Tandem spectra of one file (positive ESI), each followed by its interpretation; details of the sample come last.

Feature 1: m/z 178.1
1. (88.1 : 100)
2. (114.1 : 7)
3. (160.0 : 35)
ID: Tentative composition C6H12NO3S+. This scan alone may not settle the call. tR 7.8 min. Collision energy 35.

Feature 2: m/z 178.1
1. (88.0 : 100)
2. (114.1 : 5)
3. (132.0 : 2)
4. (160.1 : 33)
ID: Tentative composition C6H12NO3S+. This scan alone may not settle the call. tR 7.8 min. Collision energy 35.

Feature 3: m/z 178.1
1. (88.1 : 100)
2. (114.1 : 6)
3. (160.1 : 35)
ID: Tentative composition C6H12NO3S+. This scan alone may not settle the call. Estimated probability 0.78. tR 7.6 min. Collision energy 35.

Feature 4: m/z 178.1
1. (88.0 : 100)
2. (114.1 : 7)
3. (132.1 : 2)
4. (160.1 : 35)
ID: Tentative composition C6H12NO3S+. Likely class: Carboxylic acids and derivatives. Estimated probability 0.79. tR 7.5 min. Collision energy 35.
Structure candidates for C6H11NO3S [M+H]+, most likely first: 2-amino-3-prop-2-enylsulfinylpropanoic acid, C=CC[S+]([O-])CC(N)C(=O)O: 32% | S-(1-Propenyl)-cysteine sulfoxide, CC=C[S+]([O-])CC(N)C(=O)O: 9% | other: 59%

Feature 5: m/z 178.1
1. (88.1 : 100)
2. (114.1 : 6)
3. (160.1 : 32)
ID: Tentative composition C6H12NO3S+. This scan alone may not settle the call. tR 7.8 min. Collision energy 35.

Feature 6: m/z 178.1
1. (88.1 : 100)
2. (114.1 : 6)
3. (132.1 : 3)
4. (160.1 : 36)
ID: Tentative composition C6H12NO3S+. This scan alone may not settle the call. tR 7.6 min. Collision energy 35.

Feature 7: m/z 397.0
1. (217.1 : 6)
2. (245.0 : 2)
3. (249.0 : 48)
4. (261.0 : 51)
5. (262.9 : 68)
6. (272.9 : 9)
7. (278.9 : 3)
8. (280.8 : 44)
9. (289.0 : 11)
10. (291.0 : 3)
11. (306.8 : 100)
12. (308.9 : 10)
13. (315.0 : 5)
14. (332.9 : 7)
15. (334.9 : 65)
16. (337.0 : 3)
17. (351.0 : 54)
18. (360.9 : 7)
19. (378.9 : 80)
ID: Reads as inorganic or metal-containing ion. Estimated probability 0.65. tR 7.6 min. Collision energy 35.

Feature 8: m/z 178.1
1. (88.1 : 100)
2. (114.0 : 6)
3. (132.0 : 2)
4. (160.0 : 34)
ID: Tentative composition C6H12NO3S+. This scan alone may not settle the call. The spectrum may be mixed. tR 7.5 min. Collision energy 35.

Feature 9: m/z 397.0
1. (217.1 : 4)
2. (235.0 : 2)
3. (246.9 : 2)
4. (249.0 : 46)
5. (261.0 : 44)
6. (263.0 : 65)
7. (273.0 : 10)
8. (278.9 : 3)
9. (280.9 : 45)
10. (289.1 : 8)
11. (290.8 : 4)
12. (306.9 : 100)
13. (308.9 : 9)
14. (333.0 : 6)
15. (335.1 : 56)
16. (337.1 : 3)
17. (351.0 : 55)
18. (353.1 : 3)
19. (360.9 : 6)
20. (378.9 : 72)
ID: Reads as inorganic or metal-containing ion. Estimated probability 0.65. tR 7.8 min. Collision energy 35.

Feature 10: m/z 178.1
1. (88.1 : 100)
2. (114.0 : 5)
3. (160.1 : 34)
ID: Tentative composition C6H12NO3S+. This scan alone may not settle the call. tR 7.7 min. Collision energy 35.

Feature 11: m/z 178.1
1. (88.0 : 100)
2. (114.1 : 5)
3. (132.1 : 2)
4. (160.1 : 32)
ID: Tentative composition C6H12NO3S+. This scan alone may not settle the call. tR 7.7 min. Collision energy 35.

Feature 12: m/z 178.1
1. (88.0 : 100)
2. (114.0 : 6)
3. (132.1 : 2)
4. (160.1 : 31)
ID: Tentative composition C6H12NO3S+. This scan alone may not settle the call. Estimated probability 0.88. tR 7.9 min. Collision energy 35.

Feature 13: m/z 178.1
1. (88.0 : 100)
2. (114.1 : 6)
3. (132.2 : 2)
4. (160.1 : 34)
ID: Tentative composition C6H12NO3S+. This scan alone may not settle the call. tR 7.5 min. Collision energy 35.

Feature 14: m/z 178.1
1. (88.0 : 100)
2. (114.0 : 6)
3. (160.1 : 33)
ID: Tentative composition C6H12NO3S+. This scan alone may not settle the call. Estimated probability 0.88. tR 7.7 min. Collision energy 35.
Structure candidates for C6H11NO3S [M+H]+, most likely first: 2-amino-3-prop-2-enylsulfinylpropanoic acid, C=CC[S+]([O-])CC(N)C(=O)O: 26% | S-(1-Propenyl)-cysteine sulfoxide, CC=C[S+]([O-])CC(N)C(=O)O: 8% | other: 66%

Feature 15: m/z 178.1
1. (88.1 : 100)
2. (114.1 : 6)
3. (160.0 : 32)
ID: Tentative composition C6H12NO3S+. This scan alone may not settle the call. Estimated probability 0.88. tR 7.6 min. Collision energy 35.

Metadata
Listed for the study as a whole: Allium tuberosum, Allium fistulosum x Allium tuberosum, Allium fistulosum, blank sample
Instrument: LTQ-FT (Thermo Fisher Scientific)
Run details: cultivar: Nissatonegi; organism: Allium fistulosum; tissue: leaf
Data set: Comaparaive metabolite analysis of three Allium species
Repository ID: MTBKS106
